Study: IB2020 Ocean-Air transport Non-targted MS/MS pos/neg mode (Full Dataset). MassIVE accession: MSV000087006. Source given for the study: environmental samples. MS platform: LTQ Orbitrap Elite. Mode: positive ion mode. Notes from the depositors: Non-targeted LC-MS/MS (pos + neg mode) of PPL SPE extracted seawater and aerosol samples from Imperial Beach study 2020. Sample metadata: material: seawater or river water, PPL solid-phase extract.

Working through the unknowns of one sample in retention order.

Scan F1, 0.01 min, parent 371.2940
[89.059,8] [95.085,4](C7H11+) [109.101,6](C8H13+) [115.075,6](C6H11O2+) [121.101,4](C9H13+) [133.086,6] [135.116,8](C10H15+) [147.116,7](C11H15+)
[149.132,9](C11H17+) [161.132,7](C12H17+) [163.147,5](C12H19+) [175.148,7](C13H19+ (loss of C12H20O2)) [189.163,6](C14H21+ (loss of C11H18O2)) [201.163,7](C15H21+ (loss of C10H18O2)) [203.179,5](C15H23+ (loss of C10H16O2)) [209.153,5](C13H21O2+ (loss of C12H18))
[215.179,10](C16H23+ (loss of C9H16O2)) [229.159,5] [229.194,7](C17H25+ (loss of C8H14O2)) [235.168,11](C15H23O2+ (loss of C10H16)) [243.210,6](C18H27+ (loss of C7H12O2)) [249.184,6](C16H25O2+ (loss of C9H14)) [261.184,12](C17H25O2+ (loss of C8H14)) [275.199,11](C18H27O2+ (loss of C7H12))
[289.215,7](C19H29O2+ (loss of C6H10)) [321.256,6](C24H33+ (loss of CH6O2)) [339.267,11](C24H35O+ (loss of CH4O)) [371.293,100](C25H39O2+ precursor)
Interpretation: [M+H-2H2O]+ of C25H42O4; probably Methyl Deoxycholate, COC(=O)CCC(C)C1CCC2C3CCC4CC(O)CCC4(C)C3CC(O)C12C or a near isomer. Likely class: Steroids and steroid derivatives. Confidence 0.71.
Chance of each structure for C25H42O4 [M+H-2H2O]+: 23% Methyl Deoxycholate, COC(=O)CCC(C)C1CCC2C3CCC4CC(O)CCC4(C)C3CC(O)C12C; 77% other

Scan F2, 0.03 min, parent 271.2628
[57.070,3](C4H9+) [69.069,3](C5H9+) [71.085,5](C5H11+) [83.085,4](C6H11+ (loss of C11H24O2)) [85.100,4](C6H13+ (loss of C11H22O2)) [89.059,2] [95.085,3](C7H11+ (loss of C10H24O2)) [97.065,2](C6H9O+ (loss of C11H26O))
[97.101,4](C7H13+ (loss of C10H22O2)) [103.075,13](C5H11O2+ (loss of C12H24)) [107.086,2](C8H11+ (loss of C9H24O2)) [109.101,2](C8H13+ (loss of C9H22O2)) [111.080,3](C7H11O+ (loss of C10H24O)) [117.090,10](C6H13O2+ (loss of C11H22)) [121.100,2](C9H13+ (loss of C8H22O2)) [125.095,2](C8H13O+ (loss of C9H22O))
[131.106,3](C7H15O2+ (loss of C10H20)) [135.116,3](C10H15+ (loss of C7H20O2)) [139.111,2](C9H15O+ (loss of C8H20O)) [145.122,2](C8H17O2+ (loss of C9H18)) [149.132,3](C11H17+ (loss of C6H18O2)) [163.148,2] [211.075,3] [211.149,2]
[243.173,2] [253.123,2] [253.193,5] [271.262,100](C17H35O2+ precursor)
Interpretation: Likely formula C17H34O2 ([M+H]+, ion C17H35O2+). Likely class: Fatty Acyls. Confidence 0.99.
Chance of each structure for C17H34O2 [M+H]+: 13% Methyl hexadecanoate, CCCCCCCCCCCCCCCC(=O)OC; 87% other

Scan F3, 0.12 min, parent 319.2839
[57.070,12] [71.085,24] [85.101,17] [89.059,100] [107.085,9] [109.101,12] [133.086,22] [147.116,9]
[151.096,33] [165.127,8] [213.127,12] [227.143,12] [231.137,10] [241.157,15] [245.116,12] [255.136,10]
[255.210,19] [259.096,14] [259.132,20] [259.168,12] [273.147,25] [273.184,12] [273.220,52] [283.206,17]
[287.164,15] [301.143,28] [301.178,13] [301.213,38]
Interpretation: [M+H]+ of C18H38O4; probably Triethylene Glycol Monododecyl Ether, CCCCCCCCCCCCOCCOCCOCCO or a near isomer.

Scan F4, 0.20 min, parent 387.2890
[89.884,8] [109.065,13](C7H9O+) [122.080,9] [147.117,7](C11H15+) [156.091,6] [157.052,6] [159.116,11](C12H15+) [161.133,7]
[165.094,6] [175.149,6] [199.146,8] [213.164,12] [227.180,14] [233.153,7](C15H21O2+ (loss of C10H18O)) [235.009,7] [259.169,8](C17H23O2+ (loss of C8H16O))
[275.200,10](C18H27O2+ (loss of C7H12O)) [285.870,7] [309.113,9] [313.106,11] [313.220,7] [319.241,7](C24H31+ (loss of CH8O3)) [337.251,69](C24H33O+ (loss of CH6O2)) [338.831,6]
[355.114,19] [355.262,72](C24H35O2+ (loss of CH4O)) [369.277,100](C25H37O2+ (loss of H2O)) [387.288,37](C25H39O3+ precursor)
Interpretation: Likely formula C25H42O5 ([M+H-2H2O]+, ion C25H39O3+). Likely class: Steroids and steroid derivatives. Confidence 0.79.

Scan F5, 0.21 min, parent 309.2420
[81.070,9](C6H9+) [93.069,10](C7H9+) [95.085,12](C7H11+) [105.070,8](C8H9+) [107.086,10](C8H11+) [109.101,10](C8H13+) [121.101,17](C9H13+ (loss of C10H20O3)) [123.080,12](C8H11O+ (loss of C11H22O2))
[133.101,10](C10H13+ (loss of C9H20O3)) [135.116,16](C10H15+ (loss of C9H18O3)) [137.096,9](C9H13O+ (loss of C10H20O2)) [145.101,12](C11H13+ (loss of C8H20O3)) [149.132,8](C11H17+ (loss of C8H16O3)) [151.111,14](C10H15O+ (loss of C9H18O2)) [159.117,8](C12H15+ (loss of C7H18O3)) [161.096,9](C11H13O+ (loss of C8H20O2))
[165.127,14](C11H17O+ (loss of C8H16O2)) [207.139,8] [221.118,9] [231.102,9] [235.096,9] [249.112,8] [249.222,12] [259.205,13](C18H27O+ (loss of CH6O2))
[263.127,8] [277.214,100](C18H29O2+ (loss of CH4O)) [291.126,10] [291.196,8]
Interpretation: Likely formula C19H32O3 ([M+H]+, ion C19H33O3+). Likely class: Fatty Acyls. Confidence 0.78.

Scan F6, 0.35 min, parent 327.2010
[67.061,4] [71.085,8](C5H11+) [81.004,4] [85.100,5](C6H13+) [87.043,6](C4H7O2+) [89.059,100](C4H9O2+) [91.053,15](C7H7+) [97.063,4]
[98.983,12] [107.070,13](C4H11O3+) [114.028,4] [121.100,5](C9H13+) [133.085,97](C6H13O3+ (loss of C8H18O5)) [149.132,4] [160.845,5] [177.111,12](C8H17O4+ (loss of C6H14O4))
[214.020,4] [239.142,5] [253.085,40] [267.138,7] [281.153,7] [283.172,6] [295.094,12] [299.161,5]
[299.197,4] [309.112,5] [309.146,11] [309.182,6]
Interpretation: [M+H]+ of C14H30O8; probably heptaethylene glycol, OCCOCCOCCOCCOCCOCCOCCO or a near isomer. Confidence 0.80.
Chance of each structure for C14H30O8 [M+H]+: 43% heptaethylene glycol, OCCOCCOCCOCCOCCOCCOCCO; 57% other

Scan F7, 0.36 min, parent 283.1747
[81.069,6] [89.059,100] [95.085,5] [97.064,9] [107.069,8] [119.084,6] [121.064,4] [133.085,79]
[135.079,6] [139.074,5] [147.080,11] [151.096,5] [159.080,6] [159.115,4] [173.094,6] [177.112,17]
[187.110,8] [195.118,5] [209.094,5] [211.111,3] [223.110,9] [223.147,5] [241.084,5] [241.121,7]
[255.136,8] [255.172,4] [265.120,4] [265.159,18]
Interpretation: Tentative formulas, best first: C12H27O7+ (46% of fragment height). Top candidate: [M+H]+ of C12H26O7. Under C12H27O7+: fragments: 177.112 C8H17O4+, 151.096 C6H15O4+, 147.080 C10H11O+, 139.074 C8H11O2+, 135.079 C9H11O+, 133.085 C6H13O3+, 121.064 C8H9O+, 119.084 C9H11+, 107.069 C4H11O3+, 97.064 C6H9O+, 95.085 C7H11+, 89.059 C4H9O2+, 81.069 C6H9+. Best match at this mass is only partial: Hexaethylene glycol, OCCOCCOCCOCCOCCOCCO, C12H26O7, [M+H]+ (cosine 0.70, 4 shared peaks).

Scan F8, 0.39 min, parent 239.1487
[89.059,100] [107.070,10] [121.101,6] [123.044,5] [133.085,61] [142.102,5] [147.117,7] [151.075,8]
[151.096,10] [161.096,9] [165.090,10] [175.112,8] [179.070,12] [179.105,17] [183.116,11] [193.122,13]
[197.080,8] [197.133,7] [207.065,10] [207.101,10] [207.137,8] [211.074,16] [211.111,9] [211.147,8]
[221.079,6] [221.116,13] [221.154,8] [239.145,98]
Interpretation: Tentative formulas, best first: C10H23O6+ (40% of fragment height). Top candidate: [M+H]+ of C10H22O6. Under C10H23O6+: main product ions: 151.096 C6H15O4+, 151.075 C9H11O2+, 133.085 C6H13O3+, 123.044 C7H7O2+, 121.101 C9H13+, 107.070 C4H11O3+, 89.059 C4H9O2+.

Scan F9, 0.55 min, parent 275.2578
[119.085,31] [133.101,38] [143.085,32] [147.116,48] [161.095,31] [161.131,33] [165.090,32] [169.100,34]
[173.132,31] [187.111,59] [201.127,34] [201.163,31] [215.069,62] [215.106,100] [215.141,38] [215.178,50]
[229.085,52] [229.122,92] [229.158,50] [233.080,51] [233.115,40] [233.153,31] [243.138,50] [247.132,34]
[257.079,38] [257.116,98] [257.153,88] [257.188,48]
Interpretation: Not annotated.

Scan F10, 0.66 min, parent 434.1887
[72.080,2](C4H10N+) [126.054,2](C6H8NO2+) [148.060,2](C5H10NO4+) [169.096,16](C8H13N2O2+) [183.112,2](C9H15N2O2+) [201.068,10] [215.084,1] [218.095,1]
[235.056,3] [239.186,1](C12H23N4O+ (loss of C5H9NO3S2)) [240.170,2](C12H22N3O2+ (loss of C5H10N2O2S2)) [252.083,2] [257.196,5](C12H25N4O2+ (loss of C5H7NO2S2)) [266.099,4](C9H20N3O2S2+ (loss of C8H12N2O2)) [272.141,3](C12H22N3O2S+ (loss of C5H10N2O2S)) [289.168,4](C12H25N4O2S+ (loss of C5H7NO2S))
[304.113,2](C12H22N3O2S2+ (loss of C5H10N2O2)) [306.129,5](C12H24N3O2S2+ (loss of C5H8N2O2)) [323.156,16](C12H27N4O2S2+ (loss of C5H5NO2)) [347.156,2](C14H27N4O2S2+ (loss of C3H5NO2)) [363.114,1](C13H23N4O4S2+ (loss of C4H9N)) [368.228,1](C17H30N5O4+ (loss of H2S2)) [374.167,5](C15H28N5O2S2+ (loss of C2H4O2)) [375.150,3](C15H27N4O3S2+ (loss of C2H5NO))
[392.177,7](C15H30N5O3S2+ (loss of C2H2O)) [416.178,9](C17H30N5O3S2+ (loss of H2O)) [417.160,3](C17H29N4O4S2+ (loss of NH3)) [434.188,100](C17H32N5O4S2+ precursor)
Interpretation: Likely formula C17H31N5O4S2 ([M+H]+, ion C17H32N5O4S2+). This scan alone may not settle the call. Confidence 0.81.

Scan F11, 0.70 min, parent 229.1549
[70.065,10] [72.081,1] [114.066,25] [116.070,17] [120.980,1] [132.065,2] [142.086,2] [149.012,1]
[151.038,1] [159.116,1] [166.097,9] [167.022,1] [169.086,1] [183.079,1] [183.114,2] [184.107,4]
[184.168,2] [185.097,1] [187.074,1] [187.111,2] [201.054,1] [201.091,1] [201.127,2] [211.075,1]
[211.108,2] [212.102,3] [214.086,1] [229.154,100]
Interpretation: Best ion formula, uncertain: C11H21N2O3+. This spectrum alone may not be enough to confirm it.

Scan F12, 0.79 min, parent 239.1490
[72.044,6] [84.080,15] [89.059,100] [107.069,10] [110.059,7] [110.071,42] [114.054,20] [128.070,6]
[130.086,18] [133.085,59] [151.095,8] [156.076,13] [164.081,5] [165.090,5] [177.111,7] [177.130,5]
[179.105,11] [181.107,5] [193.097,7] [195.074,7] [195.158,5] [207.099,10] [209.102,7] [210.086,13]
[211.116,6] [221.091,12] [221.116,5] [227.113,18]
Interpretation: Small ions: 156.076 C6H10N3O2+, 133.085 C6H13O3+, 130.086 C6H12NO2+, 128.070 C6H10NO2+, 114.054 C5H8NO2+, 110.071 C5H8N3+, 110.059 C6H8NO+, 107.069 C4H11O3+, 89.059 C4H9O2+, 84.080 C5H10N+, 72.044 C3H6NO+. Commonly read as 133.085 (polyethylene glycol unit), 110.071 (histidine immonium), 89.059 (polyethylene glycol unit), though other structures fit.

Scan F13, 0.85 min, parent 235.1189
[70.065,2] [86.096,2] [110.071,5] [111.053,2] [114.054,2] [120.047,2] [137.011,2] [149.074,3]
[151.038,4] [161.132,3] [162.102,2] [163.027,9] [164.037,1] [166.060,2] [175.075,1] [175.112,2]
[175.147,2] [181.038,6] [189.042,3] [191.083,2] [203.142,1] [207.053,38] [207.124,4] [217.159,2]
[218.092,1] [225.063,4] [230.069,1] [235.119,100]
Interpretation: Best ion formula, uncertain: C11H15N4O2+. This spectrum alone may not be enough to confirm it.

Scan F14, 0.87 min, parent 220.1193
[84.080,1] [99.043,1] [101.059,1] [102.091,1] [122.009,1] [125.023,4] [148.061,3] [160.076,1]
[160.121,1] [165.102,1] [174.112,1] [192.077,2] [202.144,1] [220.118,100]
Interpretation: Small ions: 148.061 C6H6N5+, 101.059 C5H9O2+, 84.080 C5H10N+. Commonly read as 84.080 (lysine or pipecolate immonium), though other structures fit.

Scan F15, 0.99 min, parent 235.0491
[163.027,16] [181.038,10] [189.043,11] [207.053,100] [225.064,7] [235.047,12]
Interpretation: Likely metal adduct ion. Confidence 0.86.

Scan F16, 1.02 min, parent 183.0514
[83.060,1](C4H7N2+ (loss of C2N2O3)) [105.033,1] [111.044,1] [123.080,1] [126.029,4](C4H4N3O2+ (loss of C2H3NO)) [151.072,1] [153.088,1] [155.056,6](C5H7N4O2+ (loss of CO))
[155.085,1] [159.969,1] [165.064,2] [165.090,1] [165.102,1] [183.051,100](C6H7N4O3+ precursor)
Interpretation: Likely formula C6H6N4O3 ([M+H]+, ion C6H7N4O3+). Confidence 0.72.
Chance of each structure for C6H6N4O3 [M+H]+: 21% 1-methyluric acid, Cn1c(=O)[nH]c2[nH]c(=O)[nH]c2c1=O; 79% other

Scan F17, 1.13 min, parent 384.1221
[107.048,6](C7H7O+) [113.034,4] [116.070,5](C5H10NO2+) [122.059,3] [141.028,4] [143.063,3] [160.042,42](C6H10NO2S+) [163.085,4]
[174.058,5](C7H12NO2S+) [180.065,5](C9H10NO3+) [183.058,8](C8H11N2OS+) [189.068,100] [191.081,12](C10H11N2O2+ (loss of C6H11NO4S)) [208.059,4] [229.063,9](C9H13N2O3S+ (loss of C7H9NO3)) [235.070,6](C11H11N2O4+ (loss of C5H11NO2S))
[243.112,4] [252.072,9] [273.053,4] [277.099,15](C14H17N2O2S+ (loss of C2H5NO4)) [286.139,7](C12H20N3O5+ (loss of C4H2OS)) [287.141,5] [295.110,9](C14H19N2O3S+ (loss of C2H3NO3)) [305.094,11](C15H17N2O3S+ (loss of CH5NO3))
[321.089,5](C15H17N2O4S+ (loss of CH5NO2)) [323.104,53](C15H19N2O4S+ (loss of CH3NO2)) [349.083,6](C16H17N2O5S+ (loss of H2O + NH3)) [367.094,4]
Interpretation: [M+H]+ of C16H21N3O6S; a weak lead is amoxicilloic acid, CC1(C)SC(C(NC(=O)C(N)c2ccc(O)cc2)C(=O)O)NC1C(=O)O or something close to it. Likely class: Carboxylic acids and derivatives. Confidence 0.52.
Chance of each structure for C16H21N3O6S [M+H]+: 52% amoxicilloic acid, CC1(C)SC(C(NC(=O)C(N)c2ccc(O)cc2)C(=O)O)NC1C(=O)O; 5% CC(C)(S)C(N=CC(NC(=O)C(N)c1ccc(O)cc1)C(=O)O)C(=O)O; 43% other

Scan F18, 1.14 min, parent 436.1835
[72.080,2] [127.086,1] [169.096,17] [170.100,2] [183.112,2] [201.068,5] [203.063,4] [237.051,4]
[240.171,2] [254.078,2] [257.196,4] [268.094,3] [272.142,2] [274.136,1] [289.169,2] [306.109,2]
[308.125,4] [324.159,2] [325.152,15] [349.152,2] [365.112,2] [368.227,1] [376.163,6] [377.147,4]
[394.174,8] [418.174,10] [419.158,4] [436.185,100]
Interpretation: Small ions: 169.096 C8H13N2O2+, 127.086 C6H11N2O+, 72.080 C4H10N+.

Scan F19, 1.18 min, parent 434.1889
[72.080,2](C4H10N+) [127.086,1](C6H11N2O+) [169.097,22](C8H13N2O2+) [170.100,1] [183.112,2](C9H15N2O2+) [201.069,12] [218.095,2] [235.056,4]
[239.186,1](C12H23N4O+ (loss of C5H9NO3S2)) [240.170,2](C12H22N3O2+ (loss of C5H10N2O2S2)) [252.083,2] [257.197,5](C12H25N4O2+ (loss of C5H7NO2S2)) [266.099,4](C9H20N3O2S2+ (loss of C8H12N2O2)) [272.142,4](C12H22N3O2S+ (loss of C5H10N2O2S)) [289.168,4](C12H25N4O2S+ (loss of C5H7NO2S)) [304.114,3](C12H22N3O2S2+ (loss of C5H10N2O2))
[306.130,5](C12H24N3O2S2+ (loss of C5H8N2O2)) [323.156,18](C12H27N4O2S2+ (loss of C5H5NO2)) [324.159,3] [347.156,2](C14H27N4O2S2+ (loss of C3H5NO2)) [363.115,2](C13H23N4O4S2+ (loss of C4H9N)) [368.229,2](C17H30N5O4+ (loss of H2S2)) [374.167,5](C15H28N5O2S2+ (loss of C2H4O2)) [375.148,3]
[392.178,7] [416.177,10](C17H30N5O3S2+ (loss of H2O)) [417.163,4] [434.188,100](C17H32N5O4S2+ precursor)
Interpretation: Likely formula C17H31N5O4S2 ([M+H]+, ion C17H32N5O4S2+). This scan alone may not settle the call. Confidence 0.77.
